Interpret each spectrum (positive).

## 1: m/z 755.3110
195.1172	38	C15H15+
253.1575	79	C16H22NaO+
254.1620	39
313.1808	82	C20H25O3+
455.1984	30
515.2217	58
575.2494	117	C28H40NaO11+ (C6H12O6 lost)
576.2529	41
635.2695	224
636.2740	81
695.2899	415	C32H48NaO15+ (C2H4O2 lost)
696.2939	167
697.2982	38
755.3109	999	C34H52NaO17+ (precursor)
Ion formula probably C34H52NaO17+. RT = 336 s

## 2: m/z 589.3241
125.0963	360	C8H13O+
153.0918	158	C9H13O2+
157.0865	195	C8H13O3+
171.1027	247	C9H15O3+
175.0980	174	C8H15O4+
189.1128	408	C9H17O4+
213.1135	454	C11H17O4+
227.1283	999	C12H19O4+
383.2069	515	C20H31O7+
397.2227	225	C21H33O7+ (C8H16O5 lost)
401.2188	553	C20H33O8+ (C9H16O4 lost)
415.2336	318	C21H35O8+ (C8H14O4 lost)
553.3018	176	C29H45O10+ (2 H2O lost)
571.3142	198	C29H47O11+ (H2O lost)
Ion formula probably C29H49O12+. RT = 338 s

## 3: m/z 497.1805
145.0998	11
147.1193	14
153.0904	11	C9H13O2+
157.1001	12
163.1109	16
233.0783	167	C11H14NaO4+
234.0834	23
261.1103	48	C13H18NaO4+
305.1019	19
375.1456	11	C20H23O7+ (C5H7NaO2 lost)
381.0951	180	C19H18NaO7+ (C6H12O2 lost)
382.0994	37
495.2983	15
497.1796	999	C25H30NaO9+ (precursor)
Ion C25H30NaO9+, likely [M+Na]+ of C25H30O9; structure open. Class: Benzene and substituted derivatives. RT = 340 s

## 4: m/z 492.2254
105.0338	181	C7H5O+
145.1035	51
149.0240	133	C8H5O3+
149.0602	999	C9H9O2+
150.0647	91
163.0759	291	C10H11O2+
193.0898	71
233.0786	310
277.0695	160
381.0942	263
489.2846	85
489.3378	49
490.2936	61
490.3542	146
Ion C25H34NO9+, likely [M+NH4]+ of C25H30O9; structure open. Class: Benzene and substituted derivatives. This ion alone may not settle the call. RT = 342 s

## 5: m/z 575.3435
97.1014	185	C7H13+
125.0967	592	C8H13O+
171.1026	465	C9H15O3+
189.1128	721	C9H17O4+
227.1289	999	C12H19O4+
245.1395	358	C12H21O5+
261.1109	247
337.1055	345
369.2291	471	C20H33O6+
387.2381	770	C20H35O7+ (C9H16O4 lost)
388.2440	163
415.2341	308	C21H35O8+ (C8H16O3 lost)
539.3225	230	C29H47O9+ (2 H2O lost)
557.3326	266	C29H49O10+ (H2O lost)
Ion formula probably C29H51O11+. RT = 344 s

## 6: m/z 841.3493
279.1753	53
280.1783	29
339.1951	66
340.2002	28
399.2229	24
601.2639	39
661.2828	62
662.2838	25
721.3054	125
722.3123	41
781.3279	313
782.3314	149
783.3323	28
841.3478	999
Mass differences fit C2H4O2 to 781.3279, C6H12O6 to 661.2828. Formula: undetermined. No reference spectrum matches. RT = 345 s

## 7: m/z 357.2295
83.0853	63	C6H11+
95.0868	58	C7H11+
97.1023	94	C7H13+
105.0339	664	C7H5O+
106.0375	90
107.0858	70	C8H11+
121.0285	999	C7H5O2+
121.1014	58	C9H13+
122.0325	62
125.0956	130	C8H13O+
163.0765	782	C10H11O2+ (C9H22O4 lost)
179.0713	811	C10H11O3+ (C9H22O3 lost)
355.2834	115
357.2331	82
Ion formula probably C19H33O6+. The call may need more than this one scan. RT = 350 s

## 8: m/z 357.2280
83.0877	122
85.0285	999	C4H5O2+
105.0338	813	C7H5O+
109.1006	98	C8H13+
111.0811	106	C7H11O+
121.0291	699	C7H5O2+
133.0641	93	C9H9O+
144.1025	188
147.1167	87	C11H15+
163.0765	855	C10H11O2+ (C9H22O4 lost)
179.0709	490	C10H11O3+ (C9H22O3 lost)
197.1897	98	C13H25O+ (C6H8O5 lost)
299.2176	164
355.2909	98
Ion formula probably C19H33O6+. The call may need more than this one scan. RT = 356 s

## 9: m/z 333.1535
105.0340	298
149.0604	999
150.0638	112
[M+NH4]+ of C18H18O5, probably Diethylene glycol dibenzoate, O=C(OCCOCCOC(=O)c1ccccc1)c1ccccc1. The selected precursor is its M+1 isotope peak. RT = 363 s

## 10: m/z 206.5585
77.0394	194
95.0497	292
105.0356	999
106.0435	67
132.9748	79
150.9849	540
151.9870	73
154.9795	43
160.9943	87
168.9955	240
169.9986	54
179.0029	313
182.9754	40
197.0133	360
Formula: undetermined. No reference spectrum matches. RT = 367 s

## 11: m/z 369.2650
81.0708	182	C6H9+
93.0700	238	C7H9+
95.0853	186	C7H11+
109.1016	178	C8H13+
121.1020	191	C9H13+
133.1022	247	C10H13+
135.1183	259
147.1172	298	C11H15+
151.1128	999	C10H15O+
161.1336	244	C12H17+
165.1275	196	C11H17O+
179.1438	317	C12H19O+ (C9H18O4 lost)
277.2168	631	C18H29O2+ (C3H8O3 lost)
351.2548	190	C21H35O4+ (H2O lost)
Probably MG 18:3;O, C21H36O5, as [M+H]+. RT = 382 s

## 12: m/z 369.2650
81.0338	252	C5H5O+
81.0704	181	C6H9+
93.0701	188	C7H9+
95.0493	266	C6H7O+
105.0696	138	C8H9+
107.0857	182	C8H11+
109.1014	158	C8H13+
133.1018	272	C10H13+
147.1173	182	C11H15+
151.1125	999	C10H15O+
161.1337	182	C12H17+
165.1277	306	C11H17O+
249.2221	185	C17H29O+ (C4H8O4 lost)
277.2172	584	C18H29O2+ (C3H8O3 lost)
Probably MG 18:3;O, C21H36O5, as [M+H]+. RT = 385 s

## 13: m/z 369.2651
81.0336	270	C5H5O+
81.0706	184	C6H9+
93.0697	165	C7H9+
95.0493	228	C6H7O+
105.0695	145	C8H9+
107.0864	235	C8H11+
109.1010	155	C8H13+
125.0966	144	C8H13O+
133.1017	311	C10H13+
147.1174	193	C11H15+
151.1123	999	C10H15O+
165.1286	322	C11H17O+
249.2237	183
277.2175	579	C18H29O2+ (C3H8O3 lost)
Probably MG 18:3;O, C21H36O5, as [M+H]+. RT = 386 s

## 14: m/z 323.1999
109.0053	107	C2H6O3P+
137.0005	999	C3H6O4P+ (C12H26O lost)
155.0112	112	C3H8O5P+ (C12H24 lost)
[M+H]+ of C15H31O5P, probably butyl 3-dibutoxyphosphorylpropanoate, CCCCOC(=O)CCP(=O)(OCCCC)OCCCC. Class: Organic phosphonic acids and derivatives. RT = 388 s.
Possible structures for C15H31O5P [M+H]+ (probability): butyl 3-dibutoxyphosphorylpropanoate, CCCCOC(=O)CCP(=O)(OCCCC)OCCCC: 0.72 | other: 0.28

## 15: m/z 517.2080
105.0336	103	C7H5O+
149.0603	999	C9H9O2+
150.0639	129
193.0860	58	C11H13O3+
Ion formula probably C27H33O10+. Class: Benzene and substituted derivatives. RT = 389 s

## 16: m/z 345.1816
105.0339	999	C7H5O+
106.0388	41
163.0754	757	C10H11O2+ (C5H20NaO3P lost)
164.0792	77
215.0460	59	C7H13NaO4P+ (C8H18O lost)
233.0558	97	C7H15NaO5P+ (C8H16 lost)
289.1198	242	C11H23NaO5P+ (C4H8 lost)
345.1819	538	C15H31NaO5P+ (precursor)
Ion C15H31NaO5P+, likely [M+Na]+ of C15H31O5P; structure open. Class: Organic phosphonic acids and derivatives. A better scan would help confirm this. RT = 390 s.
Possible structures for C15H31O5P [M+Na]+ (probability): butyl 3-dibutoxyphosphorylpropanoate, CCCCOC(=O)CCP(=O)(OCCCC)OCCCC: 0.33 | butyl 2-dibutoxyphosphorylpropanoate, CCCCOC(=O)C(C)P(=O)(OCCCC)OCCCC: 0.05 | other: 0.62

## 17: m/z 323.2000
98.9847	467	H4O4P+
109.0059	92	C2H6O3P+
110.9850	171	CH4O4P+
137.0009	956	C3H6O4P+ (C12H26O lost)
138.9802	526	C2H4O5P+ (C13H28 lost)
149.0592	60	C9H9O2+ (C6H23O3P lost)
155.0124	116
156.9901	999
167.0895	50
195.0824	59
213.0548	65
223.0763	66
Ion formula probably C15H32O5P+. Class: Organic phosphonic acids and derivatives. RT = 392 s.
Possible structures for C15H31O5P [M+H]+ (probability): butyl 3-dibutoxyphosphorylpropanoate, CCCCOC(=O)CCP(=O)(OCCCC)OCCCC: 0.35 | butyl 2-dibutoxyphosphorylpropanoate, CCCCOC(=O)C(C)P(=O)(OCCCC)OCCCC: 0.07 | other: 0.58

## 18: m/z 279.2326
67.0552	318	C5H7+
79.0527	175
81.0703	925	C6H9+ (C12H22O2 lost)
91.0550	122	C7H7+ (C11H24O2 lost)
93.0692	239	C7H9+ (C11H22O2 lost)
95.0858	999	C7H11+ (C11H20O2 lost)
107.0851	357	C8H11+ (C10H20O2 lost)
109.1018	366	C8H13+ (C10H18O2 lost)
121.1029	184
131.0863	180	C10H11+ (C8H20O2 lost)
133.0994	136
135.1168	202	C10H15+ (C8H16O2 lost)
159.1171	135
173.1316	145
Probably FA 18:3, C18H30O2, as [M+H]+. RT = 393 s

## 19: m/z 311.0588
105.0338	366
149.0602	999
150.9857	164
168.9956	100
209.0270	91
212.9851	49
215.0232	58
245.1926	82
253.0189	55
Tentative formulas, best first: C14H15O6S+, score 0.70. Top candidate: [M+H]+ of C14H14O6S. If C14H15O6S+: main product ions: 253.0189 C11H9O5S+, 212.9851 C8H5O5S+, 209.0270 C10H9O3S+, 168.9956 C7H5O3S+, 149.0602 C9H9O2+, 105.0338 C7H5O+. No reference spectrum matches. RT = 396 s

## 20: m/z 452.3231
89.0604	140	C4H9O2+
101.0969	94	C6H13O+
107.0715	108	C4H11O3+
111.0452	178	C6H7O2+
145.1231	376	C8H17O2+
155.0711	999	C8H11O3+
156.0744	96
157.0860	276	C8H13O3+
163.1334	416	C8H19O3+
173.0815	159	C8H13O4+
217.1082	220	C10H17O5+
255.1612	158
261.1352	98
317.1958	255
[M+NH4]+ of C22H42O8; best candidate, uncertain: Bis[2-(2-butoxyethoxy)ethyl] hexandioate, CCCCOCCOCCOC(=O)CCCCC(=O)OCCOCCOCCCC. RT = 399 s.
Possible structures for C22H42O8 [M+NH4]+ (probability): Bis[2-(2-butoxyethoxy)ethyl] hexandioate, CCCCOCCOCCOC(=O)CCCCC(=O)OCCOCCOCCCC: 0.66 | bis[2-[2-(2-methylpropoxy)ethoxy]ethyl] hexanedioate, CC(C)COCCOCCOC(=O)CCCCC(=O)OCCOCCOCC(C)C: 0.05 | other: 0.29

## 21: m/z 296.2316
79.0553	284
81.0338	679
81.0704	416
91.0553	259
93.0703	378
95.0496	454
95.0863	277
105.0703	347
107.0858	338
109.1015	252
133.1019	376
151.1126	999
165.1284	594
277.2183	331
Tentatively the lipid FA 18:3;O (C18H30O3, [M+H]+). The selected precursor is its M+1 isotope peak. RT = 408 s

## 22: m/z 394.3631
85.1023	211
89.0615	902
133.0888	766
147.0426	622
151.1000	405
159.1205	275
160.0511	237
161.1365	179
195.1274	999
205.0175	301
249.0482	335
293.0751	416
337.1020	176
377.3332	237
Low-mass fragments fit 85.1023 C6H13+. Formula: undetermined. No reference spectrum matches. RT = 455 s

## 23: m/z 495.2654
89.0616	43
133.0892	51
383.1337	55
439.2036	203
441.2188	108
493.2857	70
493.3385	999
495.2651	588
Ion formula probably C30H40O4P+. A better scan would help confirm this. RT = 485 s

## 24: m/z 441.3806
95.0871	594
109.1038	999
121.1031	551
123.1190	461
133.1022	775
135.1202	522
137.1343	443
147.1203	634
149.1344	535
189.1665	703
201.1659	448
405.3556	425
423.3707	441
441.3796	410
Mass differences fit H2O to 423.3707. Low-mass fragments fit 133.1022 C10H13+. Formula: undetermined. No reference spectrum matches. RT = 500 s

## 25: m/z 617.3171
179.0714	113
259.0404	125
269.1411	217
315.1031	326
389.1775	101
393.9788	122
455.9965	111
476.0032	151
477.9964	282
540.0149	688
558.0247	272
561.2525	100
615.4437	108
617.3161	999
Mass differences fit C4H8 to 561.2525. Formula: undetermined. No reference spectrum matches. RT = 502 s

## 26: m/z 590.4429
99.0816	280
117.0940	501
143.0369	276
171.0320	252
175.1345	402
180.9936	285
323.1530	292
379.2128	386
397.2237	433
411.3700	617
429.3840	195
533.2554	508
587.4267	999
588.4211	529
Low-mass fragments fit 99.0816 C6H11O+. Formula: undetermined. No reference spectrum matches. RT = 502 s

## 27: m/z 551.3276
133.0905	12
139.0056	11
337.1108	15	C20H16FNO3+•
391.1796	11
449.2585	74
450.2598	27
451.2718	48	C28H37NO4+•
477.2544	95	C29H34FN2O3+ (C4H10O lost)
478.2543	29	C30H35FO4+•
493.2478	33	C29H34FN2O4+ (C4H10 lost)
495.2647	48	C29H36FN2O4+ (C4H8 lost)
549.3154	129
549.3829	30
551.3268	999	C33H44FN2O4+ (precursor)
Ion C33H44FN2O4+, likely [M+H]+ of C33H43FN2O4; structure open. A better scan would help confirm this. RT = 505 s.
Possible structures for C33H43FN2O4 [M+H]+ (probability): Cc1nc2c(cc(C3CCC(C)(C)CC3)n2C)c(-c2cc(F)c3c(c2C)CCCO3)c1C(OC(C)(C)C)C(=O)O: 0.27 | other: 0.73

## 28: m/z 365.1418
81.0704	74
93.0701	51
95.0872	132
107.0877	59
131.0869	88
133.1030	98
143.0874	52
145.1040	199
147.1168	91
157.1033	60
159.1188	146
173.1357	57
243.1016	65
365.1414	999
Low-mass fragments fit 147.1168 C11H15+, 131.0869 C10H11+, 93.0701 C7H9+, 81.0704 C6H9+. Formula: undetermined. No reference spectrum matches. RT = 527 s

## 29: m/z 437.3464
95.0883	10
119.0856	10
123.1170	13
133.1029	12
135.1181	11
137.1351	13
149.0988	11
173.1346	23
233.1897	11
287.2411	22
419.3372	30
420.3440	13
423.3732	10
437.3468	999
Mass differences fit H2O to 419.3372. Low-mass fragments fit 135.1181 C10H15+, 123.1170 C9H15+, 119.0856 C9H11+. Formula: undetermined. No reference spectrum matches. RT = 534 s

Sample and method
Species: Homo sapiens
MS platform: maXis
Study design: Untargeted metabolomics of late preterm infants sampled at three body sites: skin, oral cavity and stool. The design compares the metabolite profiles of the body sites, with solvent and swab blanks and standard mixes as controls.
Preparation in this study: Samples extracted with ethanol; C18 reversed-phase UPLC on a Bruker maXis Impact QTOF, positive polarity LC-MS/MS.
Method: C18 RP-UPLC maXis Impact positive mode
Clinical group: healthy late preterm infant
Material: feces
